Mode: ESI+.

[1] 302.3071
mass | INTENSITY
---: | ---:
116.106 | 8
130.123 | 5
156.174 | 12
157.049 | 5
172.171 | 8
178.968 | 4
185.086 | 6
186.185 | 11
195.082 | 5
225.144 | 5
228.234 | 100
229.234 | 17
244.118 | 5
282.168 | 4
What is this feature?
Ion formula probably C18H40NO2+. RT = 218 s.
Peak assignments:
228.234 C14H30NO+ (C4H10O lost)
186.185 C11H24NO+ (C7H16O lost)
172.171 C10H22NO+ (C8H18O lost)
156.174 C10H22N+ (C8H18O2 lost)
130.123 C7H16NO+ (C11H24O lost)
116.106 C6H14NO+ (C12H26O lost)

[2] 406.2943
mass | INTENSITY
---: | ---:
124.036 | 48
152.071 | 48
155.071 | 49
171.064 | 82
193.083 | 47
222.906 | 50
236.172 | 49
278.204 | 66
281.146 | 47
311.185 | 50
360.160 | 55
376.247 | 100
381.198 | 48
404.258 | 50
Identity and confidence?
Ion formula probably C24H40NO4+. RT = 322 s

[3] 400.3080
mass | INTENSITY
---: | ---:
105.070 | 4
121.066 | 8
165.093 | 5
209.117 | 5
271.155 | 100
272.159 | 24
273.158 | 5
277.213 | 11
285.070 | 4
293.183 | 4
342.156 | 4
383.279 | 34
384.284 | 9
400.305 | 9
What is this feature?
Ion formula probably C22H42NO5+. RT = 326 s.
Structure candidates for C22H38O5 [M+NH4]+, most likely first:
0.34 Unoprostone, CCCCCCCC(=O)CCC1C(O)CC(O)C1CC=CCCCC(=O)O
0.66 none of these
Peak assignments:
400.305 C22H42NO5+ precursor
383.279 C22H39O5+ (NH3 lost)
271.155 C14H23O5+ (C8H19N lost)
209.117 C12H17O3+ (C10H25NO2 lost)
165.093 C10H13O2+
121.066 C8H9O+

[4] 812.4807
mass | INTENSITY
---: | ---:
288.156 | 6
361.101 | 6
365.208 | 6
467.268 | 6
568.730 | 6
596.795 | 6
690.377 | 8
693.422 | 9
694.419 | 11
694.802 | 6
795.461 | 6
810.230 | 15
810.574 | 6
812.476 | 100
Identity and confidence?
Likely formula C43H65N5O10 ([M+H]+, ion C43H66N5O10+). This scan alone may not settle the call. RT = 357 s.
Peak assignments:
812.476 C43H66N5O10+ precursor
795.461 C43H63N4O10+ (NH3 lost)
693.422 C39H57N4O7+ (C4H9NO3 lost)
288.156 C12H22N3O5+

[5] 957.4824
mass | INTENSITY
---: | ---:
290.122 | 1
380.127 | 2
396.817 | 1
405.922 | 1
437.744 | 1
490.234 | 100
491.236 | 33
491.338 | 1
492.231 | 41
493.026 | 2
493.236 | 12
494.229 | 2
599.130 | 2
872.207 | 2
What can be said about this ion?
Ion formula probably C50H76Cl2N2NaO10+. Another ion of the same compound would help confirm this. RT = 365 s

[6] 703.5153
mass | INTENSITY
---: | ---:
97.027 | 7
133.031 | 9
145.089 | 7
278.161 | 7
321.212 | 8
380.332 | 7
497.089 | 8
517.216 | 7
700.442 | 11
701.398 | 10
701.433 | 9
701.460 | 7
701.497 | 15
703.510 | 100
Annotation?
Ion formula probably C40H72NaO8+. Another ion of the same compound would help confirm this. RT = 468 s

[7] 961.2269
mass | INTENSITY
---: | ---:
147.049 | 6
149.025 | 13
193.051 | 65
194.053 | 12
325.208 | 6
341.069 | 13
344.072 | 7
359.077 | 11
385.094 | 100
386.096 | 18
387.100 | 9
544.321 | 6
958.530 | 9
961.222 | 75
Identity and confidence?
Ion formula probably C50H41O20+. RT = 471 s.
Structure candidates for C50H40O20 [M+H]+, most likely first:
0.48 O=C1OCCOC(=O)c2ccc(cc2)C(=O)OCCOC(=O)c2ccc(cc2)C(=O)OCCOC(=O)c2ccc(cc2)C(=O)OCCOC(=O)c2ccc(cc2)C(=O)OCCOC(=O)c2ccc1cc2
0.52 none of these
Peak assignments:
961.222 C50H41O20+ precursor
359.077 C18H15O8+
193.051 C10H9O4+

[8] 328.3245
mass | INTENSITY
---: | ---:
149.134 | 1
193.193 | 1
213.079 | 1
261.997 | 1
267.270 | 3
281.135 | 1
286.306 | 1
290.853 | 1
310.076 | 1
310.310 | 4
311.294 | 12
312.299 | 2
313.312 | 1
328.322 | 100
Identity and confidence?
Tentatively NAE 18:0, CCCCCCCCCCCCCCCCCC(=O)NCCO or a related isomer (C20H41NO2, [M+H]+). RT = 496 s.
Structure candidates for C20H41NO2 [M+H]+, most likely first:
0.24 NAE 18:0, CCCCCCCCCCCCCCCCCC(=O)NCCO
0.03 N-(3-hydroxypropyl)heptadecanamide, CCCCCCCCCCCCCCCCC(=O)NCCCO
0.73 none of these
Peak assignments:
328.322 C20H42NO2+ precursor
311.294 C20H39O2+ (NH3 lost)
310.310 C20H40NO+ (H2O lost)
267.270 C18H35O+ (C2H7NO lost)
149.134 C11H17+ (C9H25NO2 lost)

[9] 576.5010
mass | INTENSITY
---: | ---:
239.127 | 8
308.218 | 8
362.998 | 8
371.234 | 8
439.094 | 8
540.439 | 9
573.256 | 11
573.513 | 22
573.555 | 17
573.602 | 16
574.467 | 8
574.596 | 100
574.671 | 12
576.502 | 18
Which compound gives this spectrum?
Ion formula probably C34H67NNaO4+. Another ion of the same compound would help confirm this. RT = 708 s

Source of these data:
Source: Cyanobacteria
Instrument: maXis
Preparation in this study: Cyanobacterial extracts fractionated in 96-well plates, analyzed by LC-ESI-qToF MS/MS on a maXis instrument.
Method: LC-ESI-qToF MS/MS, maXis
Project: Cyanobacteria
MassIVE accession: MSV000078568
